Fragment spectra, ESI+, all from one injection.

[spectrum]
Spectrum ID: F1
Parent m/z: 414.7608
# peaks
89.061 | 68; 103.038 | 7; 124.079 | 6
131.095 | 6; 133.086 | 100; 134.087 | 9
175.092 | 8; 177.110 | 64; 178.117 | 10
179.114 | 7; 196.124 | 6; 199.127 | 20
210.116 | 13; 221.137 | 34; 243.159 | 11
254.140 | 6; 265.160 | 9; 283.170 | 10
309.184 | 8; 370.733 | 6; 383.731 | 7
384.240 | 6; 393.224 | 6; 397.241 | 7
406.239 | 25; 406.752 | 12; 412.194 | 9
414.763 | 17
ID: Small ions: 103.038 C4H7O3+, 89.061 C4H9O2+. Often a marker: 89.061 (polyethylene glycol unit); isomers are possible. Formula: undetermined. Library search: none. Observed at 196 s.

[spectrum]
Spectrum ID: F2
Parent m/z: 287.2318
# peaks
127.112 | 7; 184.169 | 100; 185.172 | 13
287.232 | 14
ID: Likely carboxymethyl-dimethyl-[3-(octanoylamino)propyl]azanium, CCCCCCCC(=O)NCCC[N+](C)(C)CC(=O)[O-] (C15H30N2O3, [M+H]+). Confidence 0.81. Observed at 196 s.
Possible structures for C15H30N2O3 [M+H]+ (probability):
- carboxymethyl-dimethyl-[3-(octanoylamino)propyl]azanium, CCCCCCCC(=O)NCCC[N+](C)(C)CC(=O)[O-] 81%
- other 19%
Peaks:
- 287.232: C15H31N2O3+ precursor
- 184.169: C11H22NO+ from *CCCNC(=O)CCCCCCC
- 127.112: C8H15O+ from *C(=O)CCCCCCC

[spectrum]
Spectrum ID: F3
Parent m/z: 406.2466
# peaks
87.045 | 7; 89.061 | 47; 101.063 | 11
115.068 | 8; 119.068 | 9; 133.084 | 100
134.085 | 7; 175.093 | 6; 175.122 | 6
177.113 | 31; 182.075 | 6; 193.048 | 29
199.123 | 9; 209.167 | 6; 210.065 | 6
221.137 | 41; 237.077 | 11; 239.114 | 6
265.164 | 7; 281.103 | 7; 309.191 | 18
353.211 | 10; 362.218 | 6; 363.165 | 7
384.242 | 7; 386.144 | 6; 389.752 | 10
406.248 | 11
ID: Small ions: 89.061 C4H9O2+, 87.045 C4H7O2+. Often a marker: 89.061 (polyethylene glycol unit); isomers are possible. Formula: undetermined. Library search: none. Observed at 196 s.

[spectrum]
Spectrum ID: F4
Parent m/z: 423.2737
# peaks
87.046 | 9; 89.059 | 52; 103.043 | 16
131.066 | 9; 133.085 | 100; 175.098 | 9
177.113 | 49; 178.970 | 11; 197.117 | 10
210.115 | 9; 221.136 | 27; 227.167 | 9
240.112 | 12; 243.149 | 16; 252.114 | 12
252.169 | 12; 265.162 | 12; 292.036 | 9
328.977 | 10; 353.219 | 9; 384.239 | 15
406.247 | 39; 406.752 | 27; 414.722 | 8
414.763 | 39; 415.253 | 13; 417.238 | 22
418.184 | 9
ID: Mass differences fit NH3 to 406.247. Small ions: 89.059 C4H9O2+. Often a marker: 89.059 (polyethylene glycol unit); isomers are possible. Formula: undetermined. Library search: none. Observed at 196 s.

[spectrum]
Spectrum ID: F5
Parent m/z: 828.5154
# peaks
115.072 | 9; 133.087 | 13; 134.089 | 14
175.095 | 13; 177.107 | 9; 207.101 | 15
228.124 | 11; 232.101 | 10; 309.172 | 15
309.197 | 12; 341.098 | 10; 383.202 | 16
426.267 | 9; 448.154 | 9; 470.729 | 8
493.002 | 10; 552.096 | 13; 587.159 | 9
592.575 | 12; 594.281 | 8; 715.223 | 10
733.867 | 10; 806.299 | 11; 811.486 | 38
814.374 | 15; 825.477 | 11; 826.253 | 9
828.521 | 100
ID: Best ion formula, uncertain: C36H78NO19+. A better scan would help confirm this. Observed at 196 s.

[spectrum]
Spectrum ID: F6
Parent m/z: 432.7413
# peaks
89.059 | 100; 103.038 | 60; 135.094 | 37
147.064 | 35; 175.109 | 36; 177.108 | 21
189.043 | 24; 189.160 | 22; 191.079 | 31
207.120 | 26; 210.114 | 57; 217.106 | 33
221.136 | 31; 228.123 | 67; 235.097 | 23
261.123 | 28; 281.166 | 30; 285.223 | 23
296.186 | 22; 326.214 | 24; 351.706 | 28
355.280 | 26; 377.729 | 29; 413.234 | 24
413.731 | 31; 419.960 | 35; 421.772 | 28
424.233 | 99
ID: Small ions: 103.038 C4H7O3+, 89.059 C4H9O2+. Often a marker: 89.059 (polyethylene glycol unit); isomers are possible. Formula: undetermined. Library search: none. Observed at 197 s.

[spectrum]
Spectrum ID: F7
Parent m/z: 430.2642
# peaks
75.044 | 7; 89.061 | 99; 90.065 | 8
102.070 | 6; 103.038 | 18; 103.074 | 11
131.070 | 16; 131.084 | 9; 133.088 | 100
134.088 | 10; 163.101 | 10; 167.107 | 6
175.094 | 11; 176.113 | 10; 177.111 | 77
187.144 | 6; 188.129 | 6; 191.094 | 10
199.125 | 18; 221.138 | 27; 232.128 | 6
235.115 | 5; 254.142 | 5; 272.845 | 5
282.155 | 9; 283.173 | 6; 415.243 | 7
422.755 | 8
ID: Small ions: 103.038 C4H7O3+, 89.061 C4H9O2+, 75.044 C3H7O2+. Often a marker: 89.061 (polyethylene glycol unit); isomers are possible. Formula: undetermined. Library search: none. Observed at 197 s.

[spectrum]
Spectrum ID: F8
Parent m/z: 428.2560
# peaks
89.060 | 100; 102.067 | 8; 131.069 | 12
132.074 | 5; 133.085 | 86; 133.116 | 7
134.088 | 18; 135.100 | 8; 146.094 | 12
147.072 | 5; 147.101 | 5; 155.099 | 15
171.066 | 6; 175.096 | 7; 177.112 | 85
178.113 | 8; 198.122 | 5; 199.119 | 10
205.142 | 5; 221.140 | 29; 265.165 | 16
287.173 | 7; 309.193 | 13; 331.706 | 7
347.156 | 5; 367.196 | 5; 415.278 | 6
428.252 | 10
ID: Small ions: 135.100 C6H15O3+, 89.060 C4H9O2+. Often a marker: 89.060 (polyethylene glycol unit); isomers are possible. Tentative formulas, best first: C22H39NO5P+ (86% of fragment height). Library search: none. Observed at 198 s.

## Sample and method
Source: Homo sapiens
Acquired on: maXis
Preparation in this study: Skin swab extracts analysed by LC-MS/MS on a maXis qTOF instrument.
Material: skin swab extract
Data set: skin swabs
Repository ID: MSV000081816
